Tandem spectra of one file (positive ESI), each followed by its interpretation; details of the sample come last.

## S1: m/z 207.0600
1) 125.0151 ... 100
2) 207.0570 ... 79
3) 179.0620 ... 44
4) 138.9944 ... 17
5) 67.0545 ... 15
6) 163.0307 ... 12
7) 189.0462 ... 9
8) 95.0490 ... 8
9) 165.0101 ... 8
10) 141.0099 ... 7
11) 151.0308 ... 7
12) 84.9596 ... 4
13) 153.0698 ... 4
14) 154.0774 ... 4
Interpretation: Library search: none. Formula: undetermined. Small ions: 95.0490 C6H7O+, 67.0545 C5H7+. Elutes at 2.4 min.

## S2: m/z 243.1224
1) 187.1228 ... 100
2) 125.0597 ... 68 C7H9O2+
3) 215.1183 ... 65
4) 143.0703 ... 49 C7H11O3+
5) 225.1116 ... 44 C12H17O4+ (H2O lost)
6) 69.0702 ... 36 C5H9+
7) 119.0854 ... 33 C9H11+
8) 160.1121 ... 28
9) 161.0960 ... 26 C11H13O+ (CH6O4 lost)
10) 165.0912 ... 26 C10H13O2+ (C2H6O3 lost)
11) 183.1013 ... 23 C10H15O3+ (C2H4O2 lost)
12) 179.1065 ... 21 C11H15O2+ (CH2O2 + H2O lost)
13) 109.0286 ... 19 C6H5O2+
14) 207.1015 ... 12 C12H15O3+ (2 H2O lost)
Interpretation: Ion formula C12H19O5+; adduct and structure open. Another ion of the same compound would help confirm this. Confidence 0.96. Elutes at 2.6 min.

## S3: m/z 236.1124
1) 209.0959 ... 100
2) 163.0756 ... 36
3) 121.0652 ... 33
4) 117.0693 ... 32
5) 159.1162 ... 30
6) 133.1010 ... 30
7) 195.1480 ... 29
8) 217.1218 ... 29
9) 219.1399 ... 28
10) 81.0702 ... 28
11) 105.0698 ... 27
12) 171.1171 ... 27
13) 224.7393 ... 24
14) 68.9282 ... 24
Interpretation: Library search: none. Formula: undetermined. Small ions: 171.1171 C13H15+, 121.0652 C8H9O+, 81.0702 C6H9+. Elutes at 2.8 min.

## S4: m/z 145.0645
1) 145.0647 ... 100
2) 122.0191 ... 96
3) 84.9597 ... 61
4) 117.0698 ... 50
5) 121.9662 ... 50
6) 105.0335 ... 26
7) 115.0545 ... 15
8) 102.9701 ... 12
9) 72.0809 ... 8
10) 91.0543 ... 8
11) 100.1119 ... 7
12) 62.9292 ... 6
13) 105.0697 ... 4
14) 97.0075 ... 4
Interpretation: Ion formula C10H9O+; adduct and structure open. Elutes at 2.8 min.

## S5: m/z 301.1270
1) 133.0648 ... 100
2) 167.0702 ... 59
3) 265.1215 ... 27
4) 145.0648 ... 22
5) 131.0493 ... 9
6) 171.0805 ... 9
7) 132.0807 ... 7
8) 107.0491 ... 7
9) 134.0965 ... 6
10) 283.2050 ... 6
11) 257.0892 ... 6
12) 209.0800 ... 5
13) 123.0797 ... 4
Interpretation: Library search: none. Candidate ion formulas, none certain: C14H21O7+, score 0.37. Small ions: 134.0965 C9H12N+, 132.0807 C9H10N+, 107.0491 C7H7O+. Elutes at 2.8 min.

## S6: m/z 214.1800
1) 126.0912 ... 100 C7H12NO+ (C5H12O lost)
2) 214.1796 ... 97 C12H24NO2+ (precursor)
3) 196.1694 ... 90 C12H22NO+ (H2O lost)
4) 83.0857 ... 67 C6H11+
5) 55.0546 ... 30 C4H7+
6) 196.1330 ... 29
7) 141.0002 ... 28
8) 149.9405 ... 27
9) 187.1229 ... 26
10) 70.0654 ... 24 C4H8N+
11) 160.1122 ... 12
12) 84.9596 ... 11
13) 81.0701 ... 10 C6H9+
14) 176.9383 ... 10
Interpretation: Ion C12H24NO2+, likely [M+H]+ of C12H23NO2; structure open. Confidence 0.81. Elutes at 2.8 min.

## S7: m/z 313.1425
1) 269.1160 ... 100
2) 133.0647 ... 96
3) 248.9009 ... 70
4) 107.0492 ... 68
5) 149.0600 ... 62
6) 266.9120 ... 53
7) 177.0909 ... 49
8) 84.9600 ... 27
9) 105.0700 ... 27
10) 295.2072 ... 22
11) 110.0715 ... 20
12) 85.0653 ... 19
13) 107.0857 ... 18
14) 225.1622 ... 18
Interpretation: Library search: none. Formula: undetermined. Small ions: 110.0715 C5H8N3+, 107.0857 C8H11+, 107.0492 C7H7O+, 105.0700 C8H9+, 85.0653 C5H9O+. Often a marker: 110.0715 (histidine immonium); isomers are possible. Elutes at 3.0 min.

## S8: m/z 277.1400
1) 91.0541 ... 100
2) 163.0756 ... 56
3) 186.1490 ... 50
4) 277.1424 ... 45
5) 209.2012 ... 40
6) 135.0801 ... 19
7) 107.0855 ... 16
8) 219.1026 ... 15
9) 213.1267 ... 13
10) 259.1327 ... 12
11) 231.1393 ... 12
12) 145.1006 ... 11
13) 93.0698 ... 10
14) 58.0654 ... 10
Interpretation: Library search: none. Candidate ion formulas, none certain: C11H21N2O6+, score 0.50. Top candidate: [M+H]+ of C11H20N2O6. Assuming C11H21N2O6+: peaks explained: 186.1490 C10H20NO2+, 163.0756 C10H11O2+, 135.0801 C9H11O+, 107.0855 C8H11+, 93.0698 C7H9+, 91.0541 C7H7+, 58.0654 C3H8N+. Elutes at 3.1 min.

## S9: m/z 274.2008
1) 238.1806 ... 100 C14H24NO2+ (2 H2O lost)
2) 220.1696 ... 53 C14H22NO+ (3 H2O lost)
3) 257.1167 ... 40
4) 107.0490 ... 33 C7H7O+
5) 226.1802 ... 32 C13H24NO2+ (CH4O2 lost)
6) 211.1123 ... 29
7) 256.1905 ... 27 C14H26NO3+ (H2O lost)
8) 148.0750 ... 14 C9H10NO+
9) 119.0857 ... 11 C9H11+
10) 93.0698 ... 11 C7H9+
11) 229.1223 ... 11
12) 208.1694 ... 10 C13H22NO+ (CH6O3 lost)
13) 95.0856 ... 10 C7H11+
14) 239.1059 ... 7
Interpretation: Best ion formula, uncertain: C14H28NO4+. Confidence 0.87. Elutes at 3.1 min.

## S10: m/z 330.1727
1) 217.1226 ... 100 C14H17O2+
2) 171.1170 ... 76 C13H15+
3) 189.1272 ... 53 C13H17O+
4) 313.1462 ... 50 C16H25O4S+ (NH3 lost)
5) 157.1012 ... 49 C12H13+
6) 235.1329 ... 48 C14H19O3+ (C2H9NOS lost)
7) 199.1114 ... 45 C14H15O+
8) 133.0649 ... 40 C9H9O+
9) 105.0696 ... 40 C8H9+
10) 175.1120 ... 35 C12H15O+
11) 93.0699 ... 35 C7H9+
12) 121.0647 ... 31 C8H9O+
13) 91.0543 ... 30 C7H7+
14) 147.1168 ... 27 C11H15+
Interpretation: Ion C16H28NO4S+, likely [M+NH4]+ of C16H24O4S; structure open. Confidence 0.71. Elutes at 3.6 min.

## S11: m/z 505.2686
1) 168.1018 ... 100 C9H14NO2+
2) 274.1430 ... 58 C16H20NO3+
3) 293.1861 ... 58 C16H25N2O3+
4) 399.2278 ... 54 C23H31N2O4+
5) 275.1748 ... 40 C16H23N2O2+
6) 107.0494 ... 39 C7H7O+
7) 214.1239 ... 12
8) 108.0807 ... 8 C7H10N+
9) 180.1013 ... 8 C10H14NO2+
10) 150.0911 ... 8 C9H12NO+
11) 272.1264 ... 6
12) 233.1647 ... 6 C14H21N2O+
13) 109.1013 ... 5 C8H13+
14) 395.9839 ... 5
Interpretation: Best ion formula, uncertain: C30H37N2O5+. Confidence 0.77. Elutes at 3.6 min.

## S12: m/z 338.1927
1) 338.1942 ... 100 C16H29NNaO5+ (precursor)
2) 238.1808 ... 13 C14H24NO2+
3) 191.0547 ... 7
4) 159.1172 ... 2 C12H15+
5) 81.0699 ... 2 C6H9+
6) 109.1018 ... 2 C8H13+
7) 117.0700 ... 2 C9H9+
8) 119.0858 ... 2 C9H11+
9) 320.1854 ... 2
10) 147.0871 ... 2
11) 93.9120 ... 2
12) 83.0489 ... 2 C5H7O+
13) 168.7989 ... 2
Interpretation: Tentatively butoctamide semisuccinate, CCCCC(CC)CNC(=O)CC(C)OC(=O)CCC(=O)O or a related isomer (C16H29NO5, [M+Na]+). Confidence 0.55. Elutes at 3.6 min.
Possible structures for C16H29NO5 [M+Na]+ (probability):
- butoctamide semisuccinate, CCCCC(CC)CNC(=O)CC(C)OC(=O)CCC(=O)O: 33%
- not listed: 67%

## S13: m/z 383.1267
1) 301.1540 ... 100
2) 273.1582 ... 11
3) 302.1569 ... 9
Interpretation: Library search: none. Candidate ion formulas, none certain: C17H23N2O6S+, score 0.23. Elutes at 3.8 min.

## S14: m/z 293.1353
1) 293.1360 ... 100 C14H22NaO5+ (precursor)
2) 168.1017 ... 25
3) 151.1120 ... 19 C10H15O+
4) 275.2007 ... 16
5) 95.0490 ... 12 C6H7O+
6) 149.0962 ... 11 C10H13O+
7) 81.0700 ... 10 C6H9+
8) 95.0855 ... 10 C7H11+
9) 159.1171 ... 10 C12H15+
10) 93.0698 ... 10 C7H9+
11) 163.1116 ... 9 C11H15O+
12) 67.0545 ... 8 C5H7+
13) 107.0856 ... 7 C8H11+
14) 177.1275 ... 7 C12H17O+
Interpretation: Ion C14H22NaO5+, likely [M+Na]+ of C14H22O5; structure open. Confidence 0.72. Elutes at 3.9 min.

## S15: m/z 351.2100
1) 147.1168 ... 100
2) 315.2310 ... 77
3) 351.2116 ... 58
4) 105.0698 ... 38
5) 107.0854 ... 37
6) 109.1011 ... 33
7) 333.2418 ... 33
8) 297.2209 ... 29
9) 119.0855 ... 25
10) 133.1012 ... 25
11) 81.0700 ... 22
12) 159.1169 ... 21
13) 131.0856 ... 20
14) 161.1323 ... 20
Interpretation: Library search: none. Formula: undetermined. Small ions: 161.1323 C12H17+, 159.1169 C12H15+, 147.1168 C11H15+, 133.1012 C10H13+, 131.0856 C10H11+, 119.0855 C9H11+, 109.1011 C8H13+, 107.0854 C8H11+, 105.0698 C8H9+, 81.0700 C6H9+. Elutes at 4.3 min.

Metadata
Source: Rattus norvegicus
Mass spectrometer: Q Exactive
Preparation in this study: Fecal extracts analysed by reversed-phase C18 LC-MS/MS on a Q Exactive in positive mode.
Treatment: prebiotic diet
Setting: chronic disruption of rhythms
Material: feces
Title: ONR Primary - Rat - fecal
